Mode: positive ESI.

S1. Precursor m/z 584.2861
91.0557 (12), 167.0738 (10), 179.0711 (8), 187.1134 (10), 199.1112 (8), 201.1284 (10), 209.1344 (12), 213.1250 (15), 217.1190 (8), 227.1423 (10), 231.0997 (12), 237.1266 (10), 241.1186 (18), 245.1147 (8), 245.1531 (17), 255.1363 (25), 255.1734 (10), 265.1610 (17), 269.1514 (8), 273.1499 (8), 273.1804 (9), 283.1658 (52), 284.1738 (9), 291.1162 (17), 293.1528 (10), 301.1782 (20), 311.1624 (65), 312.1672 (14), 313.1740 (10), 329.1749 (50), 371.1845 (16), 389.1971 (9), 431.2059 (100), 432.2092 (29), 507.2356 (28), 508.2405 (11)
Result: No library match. Tentative formulas, best first: C32H42NO9+ 0.24. Retention 258 s.

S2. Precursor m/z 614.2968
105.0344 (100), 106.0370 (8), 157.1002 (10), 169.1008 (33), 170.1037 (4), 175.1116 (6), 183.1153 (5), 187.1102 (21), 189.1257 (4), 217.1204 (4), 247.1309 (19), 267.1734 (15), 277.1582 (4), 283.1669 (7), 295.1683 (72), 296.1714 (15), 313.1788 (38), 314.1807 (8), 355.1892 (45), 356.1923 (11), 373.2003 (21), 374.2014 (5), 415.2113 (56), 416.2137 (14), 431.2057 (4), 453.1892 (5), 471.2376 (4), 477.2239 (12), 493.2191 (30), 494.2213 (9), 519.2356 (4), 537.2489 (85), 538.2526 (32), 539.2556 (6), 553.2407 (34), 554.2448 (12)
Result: Ion C33H44NO10+, likely [M+NH4]+ of C33H40O10; structure open. Retention 258 s.
Assigned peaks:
  553.2407 = C31H37O9+ (C2H7NO lost)
  537.2489 = C31H37O8+ (C2H7NO2 lost)
  519.2356 = C31H35O7+ (C2H9NO3 lost)
  493.2191 = C29H33O7+
  477.2239 = C29H33O6+
  453.1892 = C26H29O7+
  431.2057 = C24H31O7+
  415.2113 = C24H31O6+
  373.2003 = C22H29O5+
  355.1892 = C22H27O4+
  313.1788 = C20H25O3+
  295.1683 = C20H23O2+
  283.1669 = C19H23O2+
  277.1582 = C20H21O+
  267.1734 = C19H23O+
  247.1309 = C15H19O3+
  217.1204 = C14H17O2+
  189.1257 = C13H17O+
  187.1102 = C13H15O+
  183.1153 = C14H15+
  175.1116 = C12H15O+
  169.1008 = C13H13+
  157.1002 = C12H13+
  105.0344 = C7H5O+

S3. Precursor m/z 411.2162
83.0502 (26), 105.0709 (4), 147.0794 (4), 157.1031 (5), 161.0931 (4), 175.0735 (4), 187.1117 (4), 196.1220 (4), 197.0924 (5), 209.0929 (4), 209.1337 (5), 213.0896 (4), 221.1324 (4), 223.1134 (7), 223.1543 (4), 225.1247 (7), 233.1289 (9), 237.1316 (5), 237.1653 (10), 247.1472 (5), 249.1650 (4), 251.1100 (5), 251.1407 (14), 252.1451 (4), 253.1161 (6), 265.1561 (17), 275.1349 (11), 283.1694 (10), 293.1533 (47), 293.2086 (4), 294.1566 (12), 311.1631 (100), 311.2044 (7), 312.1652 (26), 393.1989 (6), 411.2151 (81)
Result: Ion formula probably C25H31O5+. A better scan would help confirm this. Retention 241 s.
Assigned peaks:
  411.2151 = C25H31O5+ precursor
  311.1631 = C20H23O3+
  293.1533 = C20H21O2+
  283.1694 = C19H23O2+
  265.1561 = C19H21O+
  251.1407 = C18H19O+
  247.1472 = C19H19+
  237.1653 = C18H21+
  225.1247 = C16H17O+
  223.1134 = C16H15O+
  221.1324 = C17H17+
  209.1337 = C16H17+
  83.0502 = C5H7O+

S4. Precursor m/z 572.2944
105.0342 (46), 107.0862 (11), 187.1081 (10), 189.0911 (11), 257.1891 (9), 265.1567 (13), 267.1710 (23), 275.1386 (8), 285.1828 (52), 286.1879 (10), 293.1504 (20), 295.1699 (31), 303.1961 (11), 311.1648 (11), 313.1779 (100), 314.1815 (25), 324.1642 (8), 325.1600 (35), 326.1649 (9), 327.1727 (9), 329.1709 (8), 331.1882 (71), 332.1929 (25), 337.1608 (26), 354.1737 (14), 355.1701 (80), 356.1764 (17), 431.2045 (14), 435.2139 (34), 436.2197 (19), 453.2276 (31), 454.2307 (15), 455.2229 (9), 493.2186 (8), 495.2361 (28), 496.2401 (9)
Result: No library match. Tentative formulas, best first: C30H42N3O8+ 0.16. By mass alone: 107.0862 C8H11+. Retention 237 s.

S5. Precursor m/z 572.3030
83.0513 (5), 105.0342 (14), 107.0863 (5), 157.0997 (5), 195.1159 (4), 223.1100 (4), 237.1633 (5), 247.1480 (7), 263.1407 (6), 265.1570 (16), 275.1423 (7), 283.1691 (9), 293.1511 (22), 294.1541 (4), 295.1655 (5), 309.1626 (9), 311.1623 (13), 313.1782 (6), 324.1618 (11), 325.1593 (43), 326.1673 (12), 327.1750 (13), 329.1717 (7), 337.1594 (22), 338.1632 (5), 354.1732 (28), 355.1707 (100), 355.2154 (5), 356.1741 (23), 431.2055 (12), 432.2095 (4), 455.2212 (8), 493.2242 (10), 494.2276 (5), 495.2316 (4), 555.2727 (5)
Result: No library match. Tentative formulas, best first: C35H42NO6+ 0.11. By mass alone: 107.0863 C8H11+. Retention 241 s.

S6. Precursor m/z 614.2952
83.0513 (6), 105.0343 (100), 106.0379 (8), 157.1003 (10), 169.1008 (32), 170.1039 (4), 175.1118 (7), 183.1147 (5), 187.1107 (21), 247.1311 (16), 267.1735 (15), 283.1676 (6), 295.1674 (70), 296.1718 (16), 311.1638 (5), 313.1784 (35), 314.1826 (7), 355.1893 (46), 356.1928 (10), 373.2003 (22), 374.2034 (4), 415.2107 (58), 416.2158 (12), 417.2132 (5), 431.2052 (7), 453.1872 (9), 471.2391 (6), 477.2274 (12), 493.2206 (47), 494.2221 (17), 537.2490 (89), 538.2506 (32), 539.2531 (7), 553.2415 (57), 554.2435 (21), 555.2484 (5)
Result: Ion formula probably C33H44NO10+. Retention 256 s.
Assigned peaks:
  553.2415 = C31H37O9+ (C2H7NO lost)
  537.2490 = C31H37O8+ (C2H7NO2 lost)
  493.2206 = C29H33O7+
  477.2274 = C29H33O6+
  471.2391 = C27H35O7+
  453.1872 = C26H29O7+
  431.2052 = C24H31O7+
  415.2107 = C24H31O6+
  373.2003 = C22H29O5+
  355.1893 = C22H27O4+
  313.1784 = C20H25O3+
  311.1638 = C20H23O3+
  295.1674 = C20H23O2+
  283.1676 = C19H23O2+
  267.1735 = C19H23O+
  247.1311 = C15H19O3+
  187.1107 = C13H15O+
  183.1147 = C14H15+
  175.1118 = C12H15O+
  169.1008 = C13H13+
  157.1003 = C12H13+
  105.0343 = C7H5O+

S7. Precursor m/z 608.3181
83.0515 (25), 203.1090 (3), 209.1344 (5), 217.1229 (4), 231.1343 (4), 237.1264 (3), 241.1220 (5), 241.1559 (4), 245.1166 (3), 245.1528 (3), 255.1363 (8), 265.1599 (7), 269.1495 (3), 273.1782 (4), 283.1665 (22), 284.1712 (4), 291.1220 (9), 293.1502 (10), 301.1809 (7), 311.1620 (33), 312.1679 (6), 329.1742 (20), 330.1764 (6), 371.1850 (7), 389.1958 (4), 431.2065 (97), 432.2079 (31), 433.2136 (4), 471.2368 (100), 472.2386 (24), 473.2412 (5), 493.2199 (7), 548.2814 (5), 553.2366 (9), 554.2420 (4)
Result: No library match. Tentative formulas, best first: C28H51NO11P+ 0.10. Retention 252 s.

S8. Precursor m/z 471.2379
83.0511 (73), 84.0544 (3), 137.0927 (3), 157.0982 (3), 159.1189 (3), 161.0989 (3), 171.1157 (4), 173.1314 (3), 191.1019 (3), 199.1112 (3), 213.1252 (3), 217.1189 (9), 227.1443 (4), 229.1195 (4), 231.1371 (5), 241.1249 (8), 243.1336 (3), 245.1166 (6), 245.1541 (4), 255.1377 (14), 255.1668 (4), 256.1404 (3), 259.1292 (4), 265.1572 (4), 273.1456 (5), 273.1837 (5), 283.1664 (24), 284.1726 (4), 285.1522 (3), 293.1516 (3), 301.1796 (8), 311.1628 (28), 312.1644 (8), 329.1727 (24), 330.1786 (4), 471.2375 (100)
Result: Ion formula C27H35O7+; adduct and structure open. Retention 249 s.
Assigned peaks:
  471.2375 = C27H35O7+ precursor
  329.1727 = C20H25O4+
  311.1628 = C20H23O3+
  301.1796 = C19H25O3+
  293.1516 = C20H21O2+
  283.1664 = C19H23O2+
  273.1837 = C18H25O2+
  273.1456 = C17H21O3+
  265.1572 = C19H21O+
  255.1377 = C17H19O2+
  245.1541 = C16H21O2+
  245.1166 = C15H17O3+
  241.1249 = C9H21O7+
  231.1371 = C15H19O2+
  229.1195 = C15H17O2+
  227.1443 = C16H19O+
  171.1157 = C13H15+

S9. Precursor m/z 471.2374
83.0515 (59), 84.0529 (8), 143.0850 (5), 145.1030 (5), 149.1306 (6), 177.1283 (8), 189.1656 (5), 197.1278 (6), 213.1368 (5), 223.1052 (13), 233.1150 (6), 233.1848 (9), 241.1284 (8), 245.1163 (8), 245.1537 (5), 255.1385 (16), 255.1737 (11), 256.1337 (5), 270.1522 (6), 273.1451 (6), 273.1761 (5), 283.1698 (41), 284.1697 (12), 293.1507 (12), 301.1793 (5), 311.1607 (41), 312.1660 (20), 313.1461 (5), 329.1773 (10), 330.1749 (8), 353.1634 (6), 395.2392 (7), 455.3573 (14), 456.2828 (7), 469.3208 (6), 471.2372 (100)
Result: Ion formula probably C27H35O7+. Retention 240 s.
Assigned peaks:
  471.2372 = C27H35O7+ precursor
  329.1773 = C20H25O4+
  313.1461 = C19H21O4+
  311.1607 = C20H23O3+
  301.1793 = C19H25O3+
  293.1507 = C20H21O2+
  283.1698 = C19H23O2+
  273.1451 = C17H21O3+
  255.1737 = C18H23O+
  255.1385 = C17H19O2+
  245.1537 = C16H21O2+
  245.1163 = C15H17O3+
  241.1284 = C9H21O7+
  233.1150 = C14H17O3+
  189.1656 = C14H21+
  177.1283 = C12H17O+
  149.1306 = C11H17+
  143.0850 = C11H11+

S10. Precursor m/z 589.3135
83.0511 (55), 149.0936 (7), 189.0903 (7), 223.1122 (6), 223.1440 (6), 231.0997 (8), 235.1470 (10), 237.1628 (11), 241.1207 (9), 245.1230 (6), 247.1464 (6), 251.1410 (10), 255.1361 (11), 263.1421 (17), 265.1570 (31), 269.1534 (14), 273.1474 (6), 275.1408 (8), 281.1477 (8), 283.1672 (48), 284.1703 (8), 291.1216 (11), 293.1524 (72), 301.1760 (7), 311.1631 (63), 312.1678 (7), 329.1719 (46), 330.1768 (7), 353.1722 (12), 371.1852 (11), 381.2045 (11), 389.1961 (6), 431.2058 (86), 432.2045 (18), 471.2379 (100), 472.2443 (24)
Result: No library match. Tentative formulas, best first: C36H45O7+ 0.15. Retention 265 s.

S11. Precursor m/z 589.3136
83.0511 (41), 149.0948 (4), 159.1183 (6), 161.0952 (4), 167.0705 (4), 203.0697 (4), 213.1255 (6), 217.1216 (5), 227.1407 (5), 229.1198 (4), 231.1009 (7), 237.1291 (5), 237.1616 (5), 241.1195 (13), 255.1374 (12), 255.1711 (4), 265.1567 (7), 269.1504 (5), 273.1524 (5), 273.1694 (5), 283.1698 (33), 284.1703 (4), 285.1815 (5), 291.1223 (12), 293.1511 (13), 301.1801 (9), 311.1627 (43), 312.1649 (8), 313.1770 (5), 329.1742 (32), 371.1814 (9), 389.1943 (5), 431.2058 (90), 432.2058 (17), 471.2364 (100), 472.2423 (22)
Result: Ion formula probably C31H45N2O9+. This ion alone may not settle the call. Retention 250 s.
Assigned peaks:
  432.2058 = C23H30NO7+
  329.1742 = C20H25O4+
  301.1801 = C19H25O3+
  291.1223 = C16H19O5+
  283.1698 = C19H23O2+
  273.1694 = C14H25O5+
  255.1374 = C17H19O2+
  237.1291 = C17H17O+
  231.1009 = C14H15O3+
  217.1216 = C14H17O2+
  203.0697 = C12H11O3+
  167.0705 = C9H11O3+
  161.0952 = C11H13O+
  159.1183 = C12H15+
  149.0948 = C10H13O+

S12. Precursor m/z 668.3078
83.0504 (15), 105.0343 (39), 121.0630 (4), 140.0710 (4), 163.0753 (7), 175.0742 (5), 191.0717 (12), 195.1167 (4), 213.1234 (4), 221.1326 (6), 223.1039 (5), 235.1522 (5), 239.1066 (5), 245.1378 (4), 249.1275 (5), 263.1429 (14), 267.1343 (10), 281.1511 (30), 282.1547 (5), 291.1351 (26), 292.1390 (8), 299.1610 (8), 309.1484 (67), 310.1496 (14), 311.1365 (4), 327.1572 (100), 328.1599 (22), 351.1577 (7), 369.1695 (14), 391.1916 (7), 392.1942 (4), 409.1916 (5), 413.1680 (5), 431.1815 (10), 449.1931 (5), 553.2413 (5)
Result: Ion C36H46NO11+, likely [M+NH4]+ of C36H42O11; structure open. Retention 253 s.
Assigned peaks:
  553.2413 = C31H37O9+
  449.1931 = C27H29O6+
  431.1815 = C27H27O5+
  392.1942 = C17H30NO9+
  369.1695 = C22H25O5+
  351.1577 = C22H23O4+
  327.1572 = C20H23O4+
  309.1484 = C20H21O3+
  299.1610 = C19H23O3+
  291.1351 = C20H19O2+
  281.1511 = C19H21O2+
  267.1343 = C18H19O2+
  263.1429 = C19H19O+
  249.1275 = C18H17O+
  239.1066 = C16H15O2+
  235.1522 = C11H23O5+
  221.1326 = C17H17+
  191.0717 = C11H11O3+
  175.0742 = C11H11O2+
  163.0753 = C10H11O2+
  121.0630 = C8H9O+
  105.0343 = C7H5O+
  83.0504 = C5H7O+

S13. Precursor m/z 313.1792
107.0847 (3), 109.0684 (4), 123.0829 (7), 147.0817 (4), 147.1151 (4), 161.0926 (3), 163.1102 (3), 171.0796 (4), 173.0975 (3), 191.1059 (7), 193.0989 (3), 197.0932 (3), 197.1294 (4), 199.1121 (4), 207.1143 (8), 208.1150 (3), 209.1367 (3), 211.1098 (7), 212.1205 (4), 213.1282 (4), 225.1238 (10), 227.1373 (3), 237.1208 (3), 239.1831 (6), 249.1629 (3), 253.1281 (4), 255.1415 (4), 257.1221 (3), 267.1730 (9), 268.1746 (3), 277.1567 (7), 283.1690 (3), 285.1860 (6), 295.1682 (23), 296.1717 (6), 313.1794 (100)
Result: Ion formula probably C20H25O3+. Retention 255 s.
Assigned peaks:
  313.1794 = C20H25O3+ precursor
  295.1682 = C20H23O2+ (H2O lost)
  285.1860 = C19H25O2+ (CO lost)
  283.1690 = C19H23O2+ (CH2O lost)
  277.1567 = C20H21O+ (2 H2O lost)
  267.1730 = C19H23O+ (CH2O2 lost)
  249.1629 = C19H21+ (CH2O2 + H2O lost)
  213.1282 = C15H17O+
  211.1098 = C15H15O+
  207.1143 = C16H15+
  199.1121 = C14H15O+
  193.0989 = C15H13+
  191.1059 = C12H15O2+
  173.0975 = C12H13O+
  171.0796 = C12H11O+
  163.1102 = C11H15O+
  147.1151 = C11H15+
  147.0817 = C10H11O+
  107.0847 = C8H11+

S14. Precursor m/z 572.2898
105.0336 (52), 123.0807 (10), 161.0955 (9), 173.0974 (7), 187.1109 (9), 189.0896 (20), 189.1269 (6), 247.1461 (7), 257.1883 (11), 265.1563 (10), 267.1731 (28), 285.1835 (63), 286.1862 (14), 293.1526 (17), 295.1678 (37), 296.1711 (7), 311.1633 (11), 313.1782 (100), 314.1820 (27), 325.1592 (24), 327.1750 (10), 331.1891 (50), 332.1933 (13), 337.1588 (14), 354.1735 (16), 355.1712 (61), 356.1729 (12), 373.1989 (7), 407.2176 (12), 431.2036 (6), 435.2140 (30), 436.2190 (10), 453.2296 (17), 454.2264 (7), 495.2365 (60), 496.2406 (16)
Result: Ion formula probably C31H42NO9+. This ion alone may not settle the call. Retention 235 s.
Assigned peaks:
  495.2365 = C29H35O7+ (C2H7NO2 lost)
  454.2264 = C26H32NO6+
  453.2296 = C27H33O6+
  435.2140 = C27H31O5+
  431.2036 = C24H31O7+
  407.2176 = C26H31O4+
  373.1989 = C22H29O5+
  355.1712 = C18H27O7+
  331.1891 = C20H27O4+
  313.1782 = C20H25O3+
  311.1633 = C20H23O3+
  295.1678 = C20H23O2+
  293.1526 = C20H21O2+
  285.1835 = C19H25O2+
  267.1731 = C19H23O+
  265.1563 = C19H21O+
  257.1883 = C18H25O+
  247.1461 = C19H19+
  189.1269 = C13H17O+
  189.0896 = C12H13O2+
  187.1109 = C13H15O+
  173.0974 = C12H13O+
  161.0955 = C11H13O+
  123.0807 = C8H11O+
  105.0336 = C7H5O+

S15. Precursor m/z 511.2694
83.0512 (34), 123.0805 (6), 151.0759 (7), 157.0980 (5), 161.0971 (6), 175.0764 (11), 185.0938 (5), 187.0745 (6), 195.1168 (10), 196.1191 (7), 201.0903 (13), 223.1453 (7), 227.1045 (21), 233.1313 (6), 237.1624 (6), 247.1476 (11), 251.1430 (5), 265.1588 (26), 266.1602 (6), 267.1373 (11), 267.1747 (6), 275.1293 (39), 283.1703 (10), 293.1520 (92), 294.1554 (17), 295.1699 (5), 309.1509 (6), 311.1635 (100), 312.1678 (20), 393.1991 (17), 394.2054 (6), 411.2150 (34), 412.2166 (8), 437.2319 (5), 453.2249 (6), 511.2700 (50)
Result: Ion C30H39O7+, likely [M+H]+ of C30H38O7; structure open. Retention 236 s.
Assigned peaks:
  511.2700 = C30H39O7+ precursor
  453.2249 = C27H33O6+ (C3H6O lost)
  437.2319 = C27H33O5+ (C3H6O2 lost)
  411.2150 = C25H31O5+
  311.1635 = C20H23O3+
  309.1509 = C20H21O3+
  295.1699 = C20H23O2+
  293.1520 = C20H21O2+
  283.1703 = C19H23O2+
  275.1293 = C16H19O4+
  267.1747 = C19H23O+
  267.1373 = C18H19O2+
  265.1588 = C19H21O+
  251.1430 = C18H19O+
  247.1476 = C19H19+
  237.1624 = C18H21+
  233.1313 = C18H17+
  227.1045 = C15H15O2+
  223.1453 = C17H19+
  201.0903 = C13H13O2+
  195.1168 = C15H15+
  187.0745 = C12H11O2+
  185.0938 = C13H13O+
  175.0764 = C11H11O2+
  161.0971 = C11H13O+
  151.0759 = C9H11O2+
  123.0805 = C8H11O+

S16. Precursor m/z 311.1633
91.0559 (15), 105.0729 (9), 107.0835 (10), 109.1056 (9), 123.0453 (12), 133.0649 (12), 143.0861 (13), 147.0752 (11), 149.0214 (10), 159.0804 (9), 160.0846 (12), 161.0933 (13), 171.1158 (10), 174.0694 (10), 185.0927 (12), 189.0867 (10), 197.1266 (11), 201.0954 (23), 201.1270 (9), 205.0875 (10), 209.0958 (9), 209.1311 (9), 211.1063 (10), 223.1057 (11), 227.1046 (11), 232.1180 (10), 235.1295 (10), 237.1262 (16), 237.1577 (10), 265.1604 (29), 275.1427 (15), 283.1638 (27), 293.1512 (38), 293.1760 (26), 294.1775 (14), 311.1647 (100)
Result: Ion formula probably C20H23O3+. Retention 238 s.

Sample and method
Species: Euphorbia segetalis
Mass spectrometer: Maxis II q-TOF
Preparation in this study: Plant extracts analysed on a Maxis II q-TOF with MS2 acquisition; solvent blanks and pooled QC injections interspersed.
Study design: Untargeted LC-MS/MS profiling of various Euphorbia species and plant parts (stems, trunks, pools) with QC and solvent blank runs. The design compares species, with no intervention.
Material: stem
Project: Various plant parts
Repository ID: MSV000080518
